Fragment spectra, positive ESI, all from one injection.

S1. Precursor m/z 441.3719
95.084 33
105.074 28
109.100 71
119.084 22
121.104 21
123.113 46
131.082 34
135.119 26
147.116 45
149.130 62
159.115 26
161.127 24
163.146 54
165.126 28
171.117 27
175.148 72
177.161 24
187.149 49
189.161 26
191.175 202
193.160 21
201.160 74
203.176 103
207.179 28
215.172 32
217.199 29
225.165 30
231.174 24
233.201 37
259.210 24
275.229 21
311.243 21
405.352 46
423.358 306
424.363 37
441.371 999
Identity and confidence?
The ion is C30H49O2+. Retention 6.8 min.

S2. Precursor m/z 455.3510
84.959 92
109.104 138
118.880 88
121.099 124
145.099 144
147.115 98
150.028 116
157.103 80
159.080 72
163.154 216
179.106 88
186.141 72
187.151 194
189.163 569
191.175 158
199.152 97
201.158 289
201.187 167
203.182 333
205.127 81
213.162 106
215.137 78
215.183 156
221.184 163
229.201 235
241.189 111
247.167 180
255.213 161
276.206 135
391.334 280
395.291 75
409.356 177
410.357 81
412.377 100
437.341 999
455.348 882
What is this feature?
The ion is C30H47O3+. Retention 6.9 min.

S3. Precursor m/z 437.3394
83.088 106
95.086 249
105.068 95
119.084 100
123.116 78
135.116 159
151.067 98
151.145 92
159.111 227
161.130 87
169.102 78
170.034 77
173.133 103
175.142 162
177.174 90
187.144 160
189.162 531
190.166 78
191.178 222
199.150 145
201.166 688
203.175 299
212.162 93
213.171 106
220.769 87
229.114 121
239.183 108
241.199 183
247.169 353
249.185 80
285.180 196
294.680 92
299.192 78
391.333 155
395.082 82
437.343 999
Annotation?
The ion is C30H45O2+. Retention 6.9 min.

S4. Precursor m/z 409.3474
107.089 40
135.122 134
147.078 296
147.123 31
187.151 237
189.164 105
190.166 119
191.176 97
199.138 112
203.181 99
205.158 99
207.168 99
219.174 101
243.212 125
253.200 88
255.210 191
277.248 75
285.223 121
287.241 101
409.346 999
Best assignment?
Ion formula probably C29H45O+. This scan alone may not settle the call. Retention 6.9 min.

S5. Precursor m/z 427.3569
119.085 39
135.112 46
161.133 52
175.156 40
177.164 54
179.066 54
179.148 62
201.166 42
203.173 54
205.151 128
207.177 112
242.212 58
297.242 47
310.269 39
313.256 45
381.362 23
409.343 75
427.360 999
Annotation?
Ion formula probably C29H47O2+. Retention 7.0 min.

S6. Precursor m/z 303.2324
125.134 191
128.060 100
159.118 30
163.089 76
165.090 999 C10H13O2+ (C10H18 lost)
166.095 135
175.066 59
178.096 40
183.113 76
186.103 92
260.165 70
261.166 67
303.232 215 precursor
What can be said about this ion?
Ion formula probably C20H31O2+. Retention 7.1 min.

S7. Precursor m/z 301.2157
95.084 30
137.060 107 C8H9O2+ (C12H20 lost)
145.064 68 C10H9O+ (C10H20O lost)
157.097 47
159.083 65
161.001 30
163.074 433 C10H11O2+ (C10H18 lost)
171.081 75 C12H11O+ (C8H18O lost)
177.092 280 C11H13O2+ (C9H16 lost)
179.104 50
183.081 32
185.096 91 C13H13O+ (C7H16O lost)
187.112 67 C13H15O+ (C7H14O lost)
189.089 104 C12H13O2+ (C8H16 lost)
191.103 161
199.106 67
203.103 161
205.122 437 C13H17O2+ (C7H12 lost)
217.120 346 C14H17O2+ (C6H12 lost)
231.135 35
231.169 37
241.157 77 C17H21O+ (C3H8O lost)
245.154 156 C16H21O2+ (C4H8 lost)
259.169 999 C17H23O2+ (C3H6 lost)
260.177 35
283.211 75
301.215 421 precursor
What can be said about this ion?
Ion C20H29O2+, likely [M+H]+ of C20H28O2; structure open. Class: Prenol lipids. Retention 7.1 min.
Candidates for C20H28O2 [M+H]+, with the chance of each: Sugiol, CC(C)c1cc2c(cc1O)C1(C)CCCC(C)(C)C1CC2=O 18%; CC(C)c1cc2c(cc1O)C(=O)CC1C(C)(C)CCCC21C 9%; CC(C)C1=C2CCC3C(C)(C)CCCC3(C)C2=CC(=O)C1=O 8%; Buddlejone, CC(C)C1=CC=C2C(=C(O)CC3C(C)(C)CCCC23C)C1=O 7%; other 58%

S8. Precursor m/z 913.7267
145.965 206
149.136 202
163.145 223
163.196 228
179.143 193 C12H19O+
187.154 219
191.177 946 C14H23+
192.186 140
192.247 75
217.201 259
247.174 206
250.196 298
261.188 254
263.197 315
393.337 237 C25H45O3+
411.359 999 C29H47O+
412.366 736
412.394 456
439.344 171 C26H47O5+
439.371 180
439.413 210 C28H55O3+
439.918 53
440.356 583
442.448 61
442.653 79
444.537 48
Identity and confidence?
Ion formula probably C60H97O6+. This scan alone may not settle the call. Retention 7.1 min.

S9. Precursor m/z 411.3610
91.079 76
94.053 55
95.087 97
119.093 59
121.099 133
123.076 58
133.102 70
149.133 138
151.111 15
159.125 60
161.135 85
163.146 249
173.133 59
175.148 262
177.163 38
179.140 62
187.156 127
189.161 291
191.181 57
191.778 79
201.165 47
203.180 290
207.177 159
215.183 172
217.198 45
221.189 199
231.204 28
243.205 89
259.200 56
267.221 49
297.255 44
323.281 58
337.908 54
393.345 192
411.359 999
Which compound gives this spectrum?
Ion formula probably C29H47O+. Retention 7.1 min.

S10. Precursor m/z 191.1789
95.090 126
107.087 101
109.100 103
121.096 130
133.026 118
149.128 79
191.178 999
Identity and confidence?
The ion is C14H23+. This scan alone may not settle the call. Retention 7.1 min.

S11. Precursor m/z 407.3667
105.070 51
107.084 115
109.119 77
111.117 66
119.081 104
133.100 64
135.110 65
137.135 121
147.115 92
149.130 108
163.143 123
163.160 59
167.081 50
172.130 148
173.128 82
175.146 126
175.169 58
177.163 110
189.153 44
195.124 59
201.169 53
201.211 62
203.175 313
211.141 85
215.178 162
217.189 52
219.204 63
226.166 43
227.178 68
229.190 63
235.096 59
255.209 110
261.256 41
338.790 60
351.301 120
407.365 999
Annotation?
Ion formula probably C30H47+. This scan alone may not settle the call. Retention 7.2 min.

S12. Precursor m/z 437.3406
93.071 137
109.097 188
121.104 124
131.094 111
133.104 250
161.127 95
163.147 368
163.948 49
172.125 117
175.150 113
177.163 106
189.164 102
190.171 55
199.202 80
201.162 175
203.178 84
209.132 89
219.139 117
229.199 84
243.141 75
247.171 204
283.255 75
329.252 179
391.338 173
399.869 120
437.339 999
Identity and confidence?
Ion formula probably C30H45O2+. Retention 7.4 min.

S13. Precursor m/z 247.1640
123.114 39
124.086 999 C6H10N3+ (C6H9N3 lost)
165.114 140 C8H13N4+ (C4H6N2 lost)
189.109 41
247.164 267 precursor
Annotation?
Ion formula probably C12H19N6+. This scan alone may not settle the call. Retention 7.4 min.

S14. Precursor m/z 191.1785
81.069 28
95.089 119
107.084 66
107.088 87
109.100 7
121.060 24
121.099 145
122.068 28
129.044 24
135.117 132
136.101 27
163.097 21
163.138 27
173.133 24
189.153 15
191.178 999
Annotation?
The ion is C14H23+. This scan alone may not settle the call. Retention 7.5 min.

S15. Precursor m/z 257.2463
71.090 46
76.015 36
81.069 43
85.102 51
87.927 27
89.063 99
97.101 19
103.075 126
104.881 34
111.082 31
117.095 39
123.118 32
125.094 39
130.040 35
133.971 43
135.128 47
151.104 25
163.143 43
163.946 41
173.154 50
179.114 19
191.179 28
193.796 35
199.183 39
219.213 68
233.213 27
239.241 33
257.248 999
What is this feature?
Ion formula probably C16H33O2+. Retention 7.5 min.

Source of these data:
Sample origin: Rosmarinus officinalis
MS platform: Maxis II qTOF
Sample metadata: method: Maxis II qTOF; setting: plant zone 2; material: leaf
Project: Rosmarinus officinalis - Rosemary plant - 3D molecular cartography
